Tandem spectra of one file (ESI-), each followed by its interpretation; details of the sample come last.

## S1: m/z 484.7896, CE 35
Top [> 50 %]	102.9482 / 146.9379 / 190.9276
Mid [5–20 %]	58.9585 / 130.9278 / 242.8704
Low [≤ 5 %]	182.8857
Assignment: Likely inorganic or metal-containing ion. Estimated probability 0.80. RT = 0.1 min

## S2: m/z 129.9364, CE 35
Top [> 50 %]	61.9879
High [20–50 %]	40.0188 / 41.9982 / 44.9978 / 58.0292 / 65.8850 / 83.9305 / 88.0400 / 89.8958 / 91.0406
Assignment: Neutral losses: CH2O2 to 83.9305. RT = 0.5 min

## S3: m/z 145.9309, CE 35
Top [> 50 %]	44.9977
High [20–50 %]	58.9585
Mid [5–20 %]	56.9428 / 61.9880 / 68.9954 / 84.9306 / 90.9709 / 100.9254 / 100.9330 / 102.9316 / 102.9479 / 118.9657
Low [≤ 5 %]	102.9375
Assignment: Likely inorganic or metal-containing ion. Estimated probability 0.80. RT = 0.8 min

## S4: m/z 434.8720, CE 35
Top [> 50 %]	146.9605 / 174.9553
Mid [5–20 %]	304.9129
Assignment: Likely inorganic or metal-containing ion. Estimated probability 0.80. RT = 0.8 min

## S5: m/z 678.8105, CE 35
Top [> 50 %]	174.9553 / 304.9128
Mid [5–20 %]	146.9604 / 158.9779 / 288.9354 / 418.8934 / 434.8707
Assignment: Likely inorganic or metal-containing ion. Estimated probability 0.80. RT = 0.8 min

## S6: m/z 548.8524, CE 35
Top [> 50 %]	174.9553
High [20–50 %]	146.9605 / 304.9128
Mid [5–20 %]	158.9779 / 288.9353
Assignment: Likely inorganic or metal-containing ion. Estimated probability 0.80. RT = 0.8 min

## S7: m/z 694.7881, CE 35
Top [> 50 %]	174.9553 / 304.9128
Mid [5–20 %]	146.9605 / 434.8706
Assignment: Likely inorganic or metal-containing ion. Estimated probability 0.80. RT = 0.8 min

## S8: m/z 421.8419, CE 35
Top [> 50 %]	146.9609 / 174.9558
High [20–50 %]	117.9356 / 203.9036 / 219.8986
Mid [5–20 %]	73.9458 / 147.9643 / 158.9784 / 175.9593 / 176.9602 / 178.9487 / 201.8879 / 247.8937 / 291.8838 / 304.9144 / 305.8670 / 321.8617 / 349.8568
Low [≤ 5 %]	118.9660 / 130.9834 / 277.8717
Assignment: Likely inorganic or metal-containing ion. Estimated probability 0.80. RT = 0.8 min

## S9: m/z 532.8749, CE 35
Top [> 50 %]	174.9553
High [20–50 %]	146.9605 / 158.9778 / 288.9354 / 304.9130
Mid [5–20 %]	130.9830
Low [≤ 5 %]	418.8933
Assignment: Likely inorganic or metal-containing ion. Estimated probability 0.80. RT = 0.8 min

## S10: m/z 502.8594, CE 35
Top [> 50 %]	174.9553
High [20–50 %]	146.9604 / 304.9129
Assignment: Likely inorganic or metal-containing ion. Estimated probability 0.80. RT = 0.9 min

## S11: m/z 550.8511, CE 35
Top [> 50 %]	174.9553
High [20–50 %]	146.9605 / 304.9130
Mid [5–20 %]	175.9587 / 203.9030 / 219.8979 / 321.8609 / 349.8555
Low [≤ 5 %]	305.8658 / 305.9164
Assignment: Likely inorganic or metal-containing ion. Estimated probability 0.65. RT = 0.9 min

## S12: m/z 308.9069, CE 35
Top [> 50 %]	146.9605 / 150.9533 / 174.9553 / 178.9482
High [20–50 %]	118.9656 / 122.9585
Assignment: Likely inorganic or metal-containing ion. Estimated probability 0.80. RT = 0.9 min

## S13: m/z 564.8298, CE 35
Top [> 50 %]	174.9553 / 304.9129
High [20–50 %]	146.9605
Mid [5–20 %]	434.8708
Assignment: Likely inorganic or metal-containing ion. Estimated probability 0.80. RT = 0.9 min

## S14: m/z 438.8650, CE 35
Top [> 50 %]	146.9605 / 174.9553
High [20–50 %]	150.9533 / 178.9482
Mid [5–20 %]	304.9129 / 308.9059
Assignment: Likely inorganic or metal-containing ion. Estimated probability 0.80. RT = 0.9 min

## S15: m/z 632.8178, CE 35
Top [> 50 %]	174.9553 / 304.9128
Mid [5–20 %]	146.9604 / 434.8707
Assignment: Likely inorganic or metal-containing ion. Estimated probability 0.80. RT = 0.9 min

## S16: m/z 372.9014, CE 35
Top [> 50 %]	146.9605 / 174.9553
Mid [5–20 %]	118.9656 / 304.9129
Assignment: Likely inorganic or metal-containing ion. Estimated probability 0.80. RT = 0.9 min

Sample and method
Organism or sample type: Homo sapiens
Instrument: Thermo Orbitrap Fusion Lumos Tribrid
Preparation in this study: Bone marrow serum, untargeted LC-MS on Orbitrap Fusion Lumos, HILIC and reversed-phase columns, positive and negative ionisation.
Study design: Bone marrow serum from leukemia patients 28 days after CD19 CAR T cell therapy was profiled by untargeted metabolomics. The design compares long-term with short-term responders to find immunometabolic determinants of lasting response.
Method: reversed-phase negative
Treatment: CD19 CAR T cell therapy
Clinical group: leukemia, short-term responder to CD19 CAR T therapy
Material: bone marrow serum
Time: day 28 after CAR T infusion
Project: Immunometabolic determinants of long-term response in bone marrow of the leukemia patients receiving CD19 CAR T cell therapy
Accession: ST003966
